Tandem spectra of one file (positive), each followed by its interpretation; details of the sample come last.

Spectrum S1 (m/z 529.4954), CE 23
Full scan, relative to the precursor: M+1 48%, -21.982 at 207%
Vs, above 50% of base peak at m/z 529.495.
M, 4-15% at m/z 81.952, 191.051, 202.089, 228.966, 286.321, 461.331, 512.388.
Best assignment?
Ion formula probably C34H66NaO2+. This ion alone may not settle the call. Observed at 10.6 min.

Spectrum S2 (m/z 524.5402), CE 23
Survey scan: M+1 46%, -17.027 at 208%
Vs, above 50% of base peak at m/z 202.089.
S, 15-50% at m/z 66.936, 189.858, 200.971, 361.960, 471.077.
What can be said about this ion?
Likely inorganic or metal-containing ion. Observed at 10.6 min.

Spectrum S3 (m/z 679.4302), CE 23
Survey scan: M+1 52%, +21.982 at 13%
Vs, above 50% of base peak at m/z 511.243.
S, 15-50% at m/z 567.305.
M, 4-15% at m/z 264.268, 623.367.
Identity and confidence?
Formula candidates: C40H59N2O7+ (score 0.12, explains 76%). Observed at 9.3 min.

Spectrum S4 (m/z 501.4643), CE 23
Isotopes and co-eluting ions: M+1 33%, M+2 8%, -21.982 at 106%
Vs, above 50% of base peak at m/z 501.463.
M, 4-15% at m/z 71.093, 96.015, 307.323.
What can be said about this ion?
Ion formula C32H62NaO2+; adduct and structure open. This ion alone may not settle the call. Observed at 10.0 min.

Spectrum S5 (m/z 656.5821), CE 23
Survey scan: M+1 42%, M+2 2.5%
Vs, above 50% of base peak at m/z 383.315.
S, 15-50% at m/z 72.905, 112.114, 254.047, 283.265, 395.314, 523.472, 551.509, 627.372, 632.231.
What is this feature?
Ion C39H78NO6+, likely [M+NH4]+ of C39H74O6; structure open. Observed at 9.5 min.

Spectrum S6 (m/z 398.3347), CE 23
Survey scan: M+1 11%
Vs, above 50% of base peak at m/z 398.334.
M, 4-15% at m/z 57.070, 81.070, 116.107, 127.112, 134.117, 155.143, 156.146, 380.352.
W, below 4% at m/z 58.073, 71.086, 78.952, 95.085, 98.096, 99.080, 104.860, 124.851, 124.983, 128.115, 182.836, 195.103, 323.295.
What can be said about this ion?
Ion formula C24H45O4+; adduct and structure open. What was isolated is the M+1 isotope of that ion. Observed at 10.1 min.

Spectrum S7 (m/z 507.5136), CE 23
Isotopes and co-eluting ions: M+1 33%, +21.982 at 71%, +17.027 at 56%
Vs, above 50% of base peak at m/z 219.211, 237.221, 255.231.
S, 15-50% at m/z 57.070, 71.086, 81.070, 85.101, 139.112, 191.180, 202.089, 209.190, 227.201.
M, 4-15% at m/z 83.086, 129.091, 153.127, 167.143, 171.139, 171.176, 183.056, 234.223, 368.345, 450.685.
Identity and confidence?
Ion formula probably C34H67O2+. This scan alone may not settle the call. Observed at 10.5 min.
Fragment ions: 57.070 C4H9+; 71.086 C5H11+; 81.070 C6H9+; 83.086 C6H11+; 85.101 C6H13+; 129.091 C7H13O2+; 139.112 C9H15O+; 153.127 C10H17O+; 167.143 C11H19O+; 171.139 C10H19O2+; 191.180 C14H23+; 209.190 C14H25O+; 219.211 C16H27+; 227.201 C14H27O2+; 237.221 C16H29O+; 255.231 C16H31O2+

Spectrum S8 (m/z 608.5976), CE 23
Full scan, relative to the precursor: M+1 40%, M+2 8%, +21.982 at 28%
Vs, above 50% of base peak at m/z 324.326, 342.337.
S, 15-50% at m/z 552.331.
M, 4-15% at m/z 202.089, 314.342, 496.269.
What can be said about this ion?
Ion C39H78NO3+, likely [M+H]+ of C39H77NO3; structure open. Observed at 9.6 min.
Chance of each structure for C39H77NO3 [M+H]+: 3-(octadecanoylamino)propyl octadecanoate, CCCCCCCCCCCCCCCCCC(=O)NCCCOC(=O)CCCCCCCCCCCCCCCCC 13%; 2-[methyl(octadecanoyl)amino]ethyl octadecanoate, CCCCCCCCCCCCCCCCCC(=O)OCCN(C)C(=O)CCCCCCCCCCCCCCCCC 4%; something else 83%
Fragment ions: 314.342 C20H44NO+; 324.326 C21H42NO+; 342.337 C21H44NO2+

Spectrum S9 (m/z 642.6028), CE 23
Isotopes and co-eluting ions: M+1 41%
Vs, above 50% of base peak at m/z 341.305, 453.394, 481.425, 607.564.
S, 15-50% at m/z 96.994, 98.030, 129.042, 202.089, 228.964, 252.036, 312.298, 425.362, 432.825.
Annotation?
Ion formula C39H80NO5+; adduct and structure open. Some main peaks are unassigned, so the spectrum may be mixed. Observed at 9.3 min.

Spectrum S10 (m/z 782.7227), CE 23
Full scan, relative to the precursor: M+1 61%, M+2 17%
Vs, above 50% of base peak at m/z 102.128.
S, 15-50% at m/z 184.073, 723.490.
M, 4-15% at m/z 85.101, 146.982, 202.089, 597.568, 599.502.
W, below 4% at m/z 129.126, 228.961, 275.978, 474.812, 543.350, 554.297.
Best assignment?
Ion formula C48H96NO6+; adduct and structure open. This scan alone may not settle the call. Observed at 9.5 min.
Fragment ions: 85.101 C6H13+; 184.073 C9H12O4+•

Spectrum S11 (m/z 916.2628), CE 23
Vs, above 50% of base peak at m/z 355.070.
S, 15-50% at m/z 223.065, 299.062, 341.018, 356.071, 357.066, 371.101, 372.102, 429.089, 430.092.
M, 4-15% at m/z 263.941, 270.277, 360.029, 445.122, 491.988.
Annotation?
Likely siloxane background ion. The spectrum may be mixed. Observed at 10.0 min.

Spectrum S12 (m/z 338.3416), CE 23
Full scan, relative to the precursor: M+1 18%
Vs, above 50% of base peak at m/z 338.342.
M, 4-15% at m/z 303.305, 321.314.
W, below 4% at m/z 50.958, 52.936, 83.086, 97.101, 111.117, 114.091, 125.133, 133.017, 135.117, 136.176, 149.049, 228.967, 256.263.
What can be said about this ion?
Tentatively the lipid FA 22:1 amide (C22H43NO, [M+H]+). Observed at 10.1 min.
Fragment ions: 83.086 C6H11+; 97.101 C7H13+; 111.117 C8H15+; 114.091 C6H12NO+; 125.133 C9H17+; 135.117 C10H15+; 256.263 C16H34NO+; 303.305 C22H39+; 321.314 C22H41O+; 338.342 C22H44NO+ (precursor)

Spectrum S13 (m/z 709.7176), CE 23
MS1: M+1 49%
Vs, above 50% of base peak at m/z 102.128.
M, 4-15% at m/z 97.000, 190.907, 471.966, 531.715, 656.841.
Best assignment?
Formula candidates: C45H93N2O3+ (score 0.21, explains 45%). Observed at 9.6 min.

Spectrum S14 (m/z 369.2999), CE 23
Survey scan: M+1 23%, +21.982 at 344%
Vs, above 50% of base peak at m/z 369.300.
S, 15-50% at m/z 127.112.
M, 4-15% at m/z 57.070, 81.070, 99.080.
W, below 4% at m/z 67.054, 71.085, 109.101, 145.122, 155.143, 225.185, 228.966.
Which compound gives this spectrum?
Ion formula probably C22H41O4+. Observed at 10.5 min.
Fragment ions: 57.070 C4H9+; 67.054 C5H7+; 81.070 C6H9+; 99.080 C6H11O+; 109.101 C8H13+; 127.112 C8H15O+; 225.185 C14H25O2+; 369.300 C22H41O4+ (precursor)

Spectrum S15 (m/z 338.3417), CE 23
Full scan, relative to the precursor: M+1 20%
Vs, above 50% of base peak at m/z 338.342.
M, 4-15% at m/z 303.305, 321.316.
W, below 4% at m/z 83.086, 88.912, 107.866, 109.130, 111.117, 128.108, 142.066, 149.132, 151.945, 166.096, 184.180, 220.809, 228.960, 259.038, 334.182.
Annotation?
Ion C22H44NO+, likely [M+H]+ of C22H43NO; structure open. Observed at 9.7 min.
Fragment ions: 83.086 C6H11+; 111.117 C8H15+; 128.108 C7H14NO+; 149.132 C11H17+; 303.305 C22H39+; 321.316 C22H41O+; 338.342 C22H44NO+ (precursor)

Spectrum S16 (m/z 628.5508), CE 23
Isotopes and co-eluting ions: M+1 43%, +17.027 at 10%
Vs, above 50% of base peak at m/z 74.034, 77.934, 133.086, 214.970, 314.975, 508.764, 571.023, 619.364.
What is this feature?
Ion formula probably C37H74NO6+. Some main peaks are unassigned, so the spectrum may be mixed. Observed at 10.1 min.

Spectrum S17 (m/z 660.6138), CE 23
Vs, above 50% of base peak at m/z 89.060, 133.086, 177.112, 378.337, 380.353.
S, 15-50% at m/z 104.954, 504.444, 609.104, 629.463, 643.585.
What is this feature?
Likely inorganic or metal-containing ion. This scan alone may not settle the call. The spectrum may be mixed. Observed at 9.9 min.

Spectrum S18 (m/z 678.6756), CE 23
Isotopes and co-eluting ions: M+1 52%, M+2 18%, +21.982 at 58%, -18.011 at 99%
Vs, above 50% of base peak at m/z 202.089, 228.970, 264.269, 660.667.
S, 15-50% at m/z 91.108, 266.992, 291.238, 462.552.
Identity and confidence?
Likely the lipid Cer 44:0;O3 (C44H89NO4, [M+H-H2O]+). Some main peaks are unassigned, so the spectrum may be mixed. Observed at 9.7 min.

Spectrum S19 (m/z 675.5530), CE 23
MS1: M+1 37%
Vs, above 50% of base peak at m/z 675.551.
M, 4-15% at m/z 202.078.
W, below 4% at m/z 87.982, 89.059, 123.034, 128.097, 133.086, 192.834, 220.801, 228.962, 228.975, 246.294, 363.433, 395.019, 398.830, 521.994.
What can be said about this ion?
Ion formula C40H76NaO6+; adduct and structure open. This ion alone may not settle the call. Observed at 9.6 min.

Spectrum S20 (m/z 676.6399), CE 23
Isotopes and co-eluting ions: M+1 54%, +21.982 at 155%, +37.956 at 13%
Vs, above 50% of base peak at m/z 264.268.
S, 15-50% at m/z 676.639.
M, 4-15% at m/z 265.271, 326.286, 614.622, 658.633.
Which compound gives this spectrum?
Formula candidates: C47H82NO+ (score 0.74, explains 55%). Top candidate: [M+H]+ of C47H81NO. Observed at 9.3 min.

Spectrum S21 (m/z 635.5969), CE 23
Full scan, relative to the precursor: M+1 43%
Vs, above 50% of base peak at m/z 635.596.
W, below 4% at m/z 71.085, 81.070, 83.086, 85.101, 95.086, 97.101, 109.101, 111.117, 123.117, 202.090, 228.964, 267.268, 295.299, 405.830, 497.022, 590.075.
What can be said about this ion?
Ion formula probably C41H79O4+. This scan alone may not settle the call. Observed at 9.8 min.
Fragment ions: 71.085 C5H11+; 81.070 C6H9+; 83.086 C6H11+; 85.101 C6H13+; 95.086 C7H11+; 97.101 C7H13+; 109.101 C8H13+; 111.117 C8H15+; 123.117 C9H15+; 267.268 C18H35O+; 295.299 C20H39O+; 635.596 C41H79O4+ (precursor)

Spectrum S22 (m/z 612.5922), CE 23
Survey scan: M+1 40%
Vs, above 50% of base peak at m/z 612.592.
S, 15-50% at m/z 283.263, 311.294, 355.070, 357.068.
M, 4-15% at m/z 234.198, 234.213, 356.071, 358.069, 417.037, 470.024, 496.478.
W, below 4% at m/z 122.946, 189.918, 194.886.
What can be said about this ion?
[M+NH4]+ of C38H74O4; a weak lead is Glycol distearate, CCCCCCCCCCCCCCCCCC(=O)OCCOC(=O)CCCCCCCCCCCCCCCCC or something close to it. Observed at 10.3 min.
Chance of each structure for C38H74O4 [M+NH4]+: Glycol distearate, CCCCCCCCCCCCCCCCCC(=O)OCCOC(=O)CCCCCCCCCCCCCCCCC 58%; something else 42%
Fragment ions: 283.263 C18H35O2+; 311.294 C20H39O2+; 612.592 C38H78NO4+ (precursor)

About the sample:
Source: Homo sapiens
Acquired on: Thermo Orbitrap Exploris 240
Study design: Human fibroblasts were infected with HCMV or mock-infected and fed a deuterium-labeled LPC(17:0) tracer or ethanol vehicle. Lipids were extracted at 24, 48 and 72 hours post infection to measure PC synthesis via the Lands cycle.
Time: 48 hours post infection
Material: cultured fibroblast cells
Treatment: HCMV infection (TB40/E-GFP)
Strain: HFF-hTERT fibroblasts
Project: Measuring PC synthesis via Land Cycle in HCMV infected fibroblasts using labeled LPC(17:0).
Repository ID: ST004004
